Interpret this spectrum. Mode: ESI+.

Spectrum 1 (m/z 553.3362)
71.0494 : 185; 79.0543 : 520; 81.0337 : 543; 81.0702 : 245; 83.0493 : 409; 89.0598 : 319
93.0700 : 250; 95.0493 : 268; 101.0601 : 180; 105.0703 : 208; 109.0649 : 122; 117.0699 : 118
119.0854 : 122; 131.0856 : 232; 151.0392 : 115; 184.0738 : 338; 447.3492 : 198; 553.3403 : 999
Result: Tentative formulas, best first: C30H49O9+ (96% of fragment height). Assuming C30H49O9+: main product ions: 447.3492 C28H47O4+, 151.0392 C8H7O3+, 131.0856 C10H11+, 119.0854 C9H11+, 117.0699 C9H9+, 109.0649 C7H9O+, 105.0703 C8H9+, 101.0601 C5H9O2+, 95.0493 C6H7O+, 93.0700 C7H9+, 89.0598 C4H9O2+, 83.0493 C5H7O+, 81.0702 C6H9+, 81.0337 C5H5O+, 79.0543 C6H7+, 71.0494 C4H7O+. Elutes at 240 s.

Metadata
Organism: Homo sapiens
Mass spectrometer: Q Exactive
Study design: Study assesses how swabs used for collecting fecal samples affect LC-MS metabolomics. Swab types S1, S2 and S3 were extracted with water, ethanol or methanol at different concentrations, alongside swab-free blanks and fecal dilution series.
Material: feces
Extract: 90% methanol
Swab type: S2
Method: C18 RP-UHPLC Q Exactive positive
Title: Mass Spectrometric Assessment of Swabs Used for Sample Collection
